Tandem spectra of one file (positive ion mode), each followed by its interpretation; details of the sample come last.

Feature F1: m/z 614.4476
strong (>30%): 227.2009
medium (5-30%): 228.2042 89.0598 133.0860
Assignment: [M+NH4]+ of C30H60O11; a weak lead is CCCCCCCCCCCC(=O)OCCOCCOCCOCCOCCOCCOCCOCCOCCO or something close to it. RT 404 s.
Assigned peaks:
- 227.2009 C14H27O2+
- 89.0598 C4H9O2+
Possible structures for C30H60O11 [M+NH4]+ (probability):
- 0.62 CCCCCCCCCCCC(=O)OCCOCCOCCOCCOCCOCCOCCOCCOCCO
- 0.38 not listed

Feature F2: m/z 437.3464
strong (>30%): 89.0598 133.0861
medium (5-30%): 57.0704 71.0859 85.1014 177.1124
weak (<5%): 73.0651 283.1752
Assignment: [M+H]+ of C23H48O7; a weak lead is CCCCCCCCCCCOCCOCCOCCOCCOCCOCCO or something close to it. Likely class: Organooxygen compounds. RT 404 s.
Assigned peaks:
- 89.0598 C4H9O2+
- 85.1014 C6H13+
- 73.0651 C4H9O+
- 71.0859 C5H11+
- 57.0704 C4H9+
Possible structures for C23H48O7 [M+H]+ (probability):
- 0.60 CCCCCCCCCCCOCCOCCOCCOCCOCCOCCO
- 0.40 not listed

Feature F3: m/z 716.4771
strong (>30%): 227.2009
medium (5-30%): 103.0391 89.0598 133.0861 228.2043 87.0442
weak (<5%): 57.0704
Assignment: [M+NH4]+ of C34H66O14; a weak lead is CCCCCCCCCCCC(=O)OCCOCCOCCOCCOCCOCCOCCOCCOCCOCCOCC(=O)O or something close to it. RT 404 s.
Assigned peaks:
- 227.2009 C14H27O2+
- 103.0391 C4H7O3+
- 89.0598 C4H9O2+
- 87.0442 C4H7O2+
Possible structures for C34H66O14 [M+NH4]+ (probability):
- 0.64 CCCCCCCCCCCC(=O)OCCOCCOCCOCCOCCOCCOCCOCCOCCOCCOCC(=O)O
- 0.36 not listed

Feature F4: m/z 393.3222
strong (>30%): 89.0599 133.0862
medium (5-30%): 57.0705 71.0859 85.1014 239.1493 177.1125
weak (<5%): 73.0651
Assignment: [M+H]+ of C21H44O6; probably 2-[2-[2-[2-(2-undecoxyethoxy)ethoxy]ethoxy]ethoxy]ethanol, CCCCCCCCCCCOCCOCCOCCOCCOCCO or a near isomer. Likely class: Organooxygen compounds. RT 405 s.
Assigned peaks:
- 239.1493 C10H23O6+
- 85.1014 C6H13+
- 71.0859 C5H11+
- 57.0705 C4H9+
Possible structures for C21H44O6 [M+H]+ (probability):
- 0.71 2-[2-[2-[2-(2-undecoxyethoxy)ethoxy]ethoxy]ethoxy]ethanol, CCCCCCCCCCCOCCOCCOCCOCCOCCO
- 0.29 not listed

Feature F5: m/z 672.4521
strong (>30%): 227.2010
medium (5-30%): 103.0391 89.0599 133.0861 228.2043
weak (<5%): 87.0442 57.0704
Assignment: [M+NH4]+ of C32H62O13; probably CCCCCCCCCCCC(=O)OCCOCCOCCOCCOCCOCCOCCOCCOCCOCC(=O)O or a near isomer. RT 405 s.
Assigned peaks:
- 227.2010 C14H27O2+
- 103.0391 C4H7O3+
- 89.0599 C4H9O2+
- 87.0442 C4H7O2+
Possible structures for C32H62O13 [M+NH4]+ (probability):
- 0.74 CCCCCCCCCCCC(=O)OCCOCCOCCOCCOCCOCCOCCOCCOCCOCC(=O)O
- 0.26 not listed

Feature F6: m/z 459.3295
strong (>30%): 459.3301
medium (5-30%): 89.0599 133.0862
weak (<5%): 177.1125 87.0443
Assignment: [M+Na]+ of C23H48O7; a weak lead is CCCCCCCCCCCOCCOCCOCCOCCOCCOCCO or something close to it. Another ion of the same compound would help confirm this. RT 405 s.
Assigned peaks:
- 459.3301 precursor
- 89.0599 C4H9O2+
- 87.0443 C4H7O2+

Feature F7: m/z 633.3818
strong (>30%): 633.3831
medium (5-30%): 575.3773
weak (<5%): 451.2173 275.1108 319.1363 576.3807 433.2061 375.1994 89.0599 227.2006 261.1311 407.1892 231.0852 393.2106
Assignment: [M+Na]+ of C30H58O12; probably CCCCCCCCCCCC(=O)OCCOCCOCCOCCOCCOCCOCCOCCOCC(=O)O or a near isomer. Likely class: Carboxylic acids and derivatives. RT 406 s.
Assigned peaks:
- 633.3831 precursor
- 433.2061 C18H34NaO10+
- 407.1892 C16H32NaO10+
- 393.2106 C16H34NaO9+
- 375.1994 C16H32NaO8+
- 319.1363 C12H24NaO8+
- 275.1108 C10H20NaO7+
- 261.1311 C10H22NaO6+
- 227.2006 C14H27O2+
- 89.0599 C4H9O2+
Possible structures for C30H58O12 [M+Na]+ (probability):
- 0.74 CCCCCCCCCCCC(=O)OCCOCCOCCOCCOCCOCCOCCOCCOCC(=O)O
- 0.26 not listed

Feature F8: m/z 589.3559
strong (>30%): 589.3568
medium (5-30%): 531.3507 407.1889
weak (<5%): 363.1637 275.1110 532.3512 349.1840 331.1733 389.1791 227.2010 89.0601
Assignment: [M+Na]+ of C28H54O11; probably CCCCCCCCCCCC(=O)OCCOCCOCCOCCOCCOCCOCCOCC(=O)O or a near isomer. Likely class: Carboxylic acids and derivatives. RT 407 s.
Assigned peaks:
- 589.3568 precursor
- 531.3507 C26H52NaO9+ loss of C2H2O2
- 407.1889 C16H32NaO10+
- 389.1791 C16H30NaO9+
- 363.1637 C14H28NaO9+
- 349.1840 C14H30NaO8+
- 331.1733 C14H28NaO7+
- 275.1110 C10H20NaO7+
- 227.2010 C14H27O2+
Possible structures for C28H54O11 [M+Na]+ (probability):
- 0.74 CCCCCCCCCCCC(=O)OCCOCCOCCOCCOCCOCCOCCOCC(=O)O
- 0.26 not listed

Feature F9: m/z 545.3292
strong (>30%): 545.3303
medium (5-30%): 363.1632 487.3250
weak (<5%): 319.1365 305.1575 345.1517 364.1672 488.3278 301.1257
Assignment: [M+Na]+ of C26H50O10; a weak lead is CCCCCCCCCCCC(=O)OCCOCCOCCOCCOCCOCCOCC(=O)O or something close to it. RT 407 s.
Assigned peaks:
- 545.3303 precursor
- 487.3250 C24H48NaO8+ loss of C2H2O2
- 363.1632 C14H28NaO9+
- 345.1517 C14H26NaO8+
- 319.1365 C12H24NaO8+
- 305.1575 C12H26NaO7+
- 301.1257 C12H22NaO7+
Possible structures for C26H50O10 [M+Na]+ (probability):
- 0.68 CCCCCCCCCCCC(=O)OCCOCCOCCOCCOCCOCCOCC(=O)O
- 0.04 polysorbate 20, CCCCCCCCCCCC(=O)OCCOCC(OCCO)C1OCC(OCCO)C1OCCO
- 0.28 not listed

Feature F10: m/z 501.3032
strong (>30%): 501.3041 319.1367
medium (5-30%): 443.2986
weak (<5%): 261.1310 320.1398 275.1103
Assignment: [M+Na]+ of C24H46O9; probably CCCCCCCCCCCC(=O)OCCOCCOCCOCCOCCOCC(=O)O or a near isomer. Likely class: Carboxylic acids and derivatives. RT 408 s.
Assigned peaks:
- 501.3041 precursor
- 443.2986 C22H44NaO7+ loss of C2H2O2
- 319.1367 C12H24NaO8+
- 261.1310 C10H22NaO6+
Possible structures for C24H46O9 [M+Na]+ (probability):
- 0.74 CCCCCCCCCCCC(=O)OCCOCCOCCOCCOCCOCC(=O)O
- 0.26 not listed

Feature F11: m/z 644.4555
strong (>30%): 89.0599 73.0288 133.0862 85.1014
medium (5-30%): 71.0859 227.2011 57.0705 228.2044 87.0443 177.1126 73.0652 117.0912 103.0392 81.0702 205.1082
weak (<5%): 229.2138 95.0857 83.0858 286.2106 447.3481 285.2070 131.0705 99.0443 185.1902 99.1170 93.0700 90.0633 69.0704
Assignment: Ion formula probably C31H66NO12+. The call may need more than this one scan. RT 410 s.
Assigned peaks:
- 285.2070 C16H29O4+
- 227.2011 C14H27O2+
- 205.1082 C9H17O5+
- 117.0912 C6H13O2+
- 103.0392 C4H7O3+
- 95.0857 C7H11+
- 89.0599 C4H9O2+
- 87.0443 C4H7O2+
- 85.1014 C6H13+
- 83.0858 C6H11+
- 81.0702 C6H9+
- 73.0652 C4H9O+
- 73.0288 C3H5O2+
- 71.0859 C5H11+
- 57.0705 C4H9+

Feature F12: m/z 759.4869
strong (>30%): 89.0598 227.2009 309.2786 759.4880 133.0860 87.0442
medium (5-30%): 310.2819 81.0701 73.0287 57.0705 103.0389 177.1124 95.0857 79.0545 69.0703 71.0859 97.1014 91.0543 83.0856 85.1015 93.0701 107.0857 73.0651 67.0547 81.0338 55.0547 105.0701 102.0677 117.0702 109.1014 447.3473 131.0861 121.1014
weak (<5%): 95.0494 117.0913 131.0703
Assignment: Low-mass fragments fit 131.0861 C10H11+, 121.1014 C9H13+, 117.0702 C9H9+, 109.1014 C8H13+, 107.0857 C8H11+, 105.0701 C8H9+, 103.0389 C4H7O3+, 97.1014 C7H13+, 95.0857 C7H11+, 93.0701 C7H9+, 91.0543 C7H7+, 89.0598 C4H9O2+, 87.0442 C4H7O2+, 85.1015 C6H13+, 83.0856 C6H11+, 81.0701 C6H9+, 81.0338 C5H5O+, 79.0545 C6H7+, 73.0651 C4H9O+, 73.0287 C3H5O2+, 71.0859 C5H11+, 69.0703 C5H9+, 67.0547 C5H7+, 57.0705 C4H9+, 55.0547 C4H7+. Commonly read as 89.0598 (polyethylene glycol unit), though other structures fit. Ranked ion formulas (unconfirmed): C40H71O13+ (95% of fragment height). RT 410 s.

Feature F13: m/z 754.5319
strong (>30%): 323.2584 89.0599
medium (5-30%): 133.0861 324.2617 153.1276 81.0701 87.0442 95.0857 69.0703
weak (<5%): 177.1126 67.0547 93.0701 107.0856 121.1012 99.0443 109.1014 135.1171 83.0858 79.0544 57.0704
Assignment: Ranked ion formulas (unconfirmed): C38H76NO13+ (94% of fragment height). If C38H76NO13+: peaks explained: 323.2584 C20H35O3+, 153.1276 C10H17O+, 95.0857 C7H11+, 89.0599 C4H9O2+, 87.0442 C4H7O2+, 81.0701 C6H9+, 69.0703 C5H9+, 67.0547 C5H7+. RT 410 s.

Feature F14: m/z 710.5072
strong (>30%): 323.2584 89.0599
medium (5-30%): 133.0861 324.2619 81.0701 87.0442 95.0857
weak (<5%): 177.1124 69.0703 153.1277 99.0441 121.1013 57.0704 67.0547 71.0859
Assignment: Likely formula C36H68O12 ([M+NH4]+, ion C36H72NO12+). This scan alone may not settle the call. RT 410 s.
Assigned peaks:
- 323.2584 C20H35O3+
- 95.0857 C7H11+
- 89.0599 C4H9O2+
- 87.0442 C4H7O2+
- 81.0701 C6H9+
- 69.0703 C5H9+

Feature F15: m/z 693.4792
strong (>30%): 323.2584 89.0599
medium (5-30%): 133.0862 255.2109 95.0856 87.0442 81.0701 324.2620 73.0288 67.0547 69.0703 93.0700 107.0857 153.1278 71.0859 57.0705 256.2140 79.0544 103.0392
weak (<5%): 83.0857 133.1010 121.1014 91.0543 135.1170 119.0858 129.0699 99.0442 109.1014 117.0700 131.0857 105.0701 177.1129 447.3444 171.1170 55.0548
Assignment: Ion formula probably C36H69O12+. Another ion of the same compound would help confirm this. RT 410 s.
Assigned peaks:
- 323.2584 C20H35O3+
- 255.2109 C19H27+
- 153.1278 C10H17O+
- 135.1170 C10H15+
- 129.0699 C10H9+
- 121.1014 C9H13+
- 119.0858 C9H11+
- 107.0857 C8H11+
- 103.0392 C4H7O3+
- 95.0856 C7H11+
- 93.0700 C7H9+
- 91.0543 C7H7+
- 89.0599 C4H9O2+
- 87.0442 C4H7O2+
- 83.0857 C6H11+
- 81.0701 C6H9+
- 79.0544 C6H7+
- 73.0288 C3H5O2+
- 71.0859 C5H11+
- 69.0703 C5H9+
- 67.0547 C5H7+
- 57.0705 C4H9+

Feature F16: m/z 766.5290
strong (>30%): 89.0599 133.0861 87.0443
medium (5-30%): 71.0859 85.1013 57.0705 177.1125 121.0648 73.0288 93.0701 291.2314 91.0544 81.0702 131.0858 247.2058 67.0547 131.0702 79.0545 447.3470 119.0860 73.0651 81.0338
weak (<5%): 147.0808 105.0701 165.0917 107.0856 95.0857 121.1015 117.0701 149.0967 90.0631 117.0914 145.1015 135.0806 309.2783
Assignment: [M+NH4]+ of C39H72O13; a weak lead is CCCCCCCCCc1ccc(OCCOCCOCCOCCOCCOCCOCCOCCOCCOCCOCCOCCO)cc1 or something close to it. RT 411 s.
Assigned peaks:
- 291.2314 C19H31O2+
- 247.2058 C17H27O+
- 165.0917 C10H13O2+
- 147.0808 C10H11O+
- 131.0858 C10H11+
- 131.0702 C6H11O3+
- 121.1015 C9H13+
- 121.0648 C8H9O+
- 119.0860 C9H11+
- 117.0701 C9H9+
- 107.0856 C8H11+
- 105.0701 C8H9+
- 95.0857 C7H11+
- 93.0701 C7H9+
- 91.0544 C7H7+
- 89.0599 C4H9O2+
- 87.0443 C4H7O2+
- 85.1013 C6H13+
- 81.0702 C6H9+
- 81.0338 C5H5O+
- 79.0545 C6H7+
- 73.0651 C4H9O+
- 73.0288 C3H5O2+
- 71.0859 C5H11+
- 67.0547 C5H7+
- 57.0705 C4H9+
Possible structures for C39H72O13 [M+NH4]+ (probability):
- 0.32 CCCCCCCCCc1ccc(OCCOCCOCCOCCOCCOCCOCCOCCOCCOCCOCCOCCO)cc1
- 0.04 CCCCCCC(C)(C)c1ccc(OCCOCCOCCOCCOCCOCCOCCOCCOCCOCCOCCOCCO)cc1
- 0.64 not listed

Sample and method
Mass spectrometer: Q Exactive
Sample: run type: blank; method: C18 RP-UHPLC Q Exactive positive
Project: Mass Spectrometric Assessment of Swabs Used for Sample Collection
Keywords: Swab, metabolomics, GNPS, feces
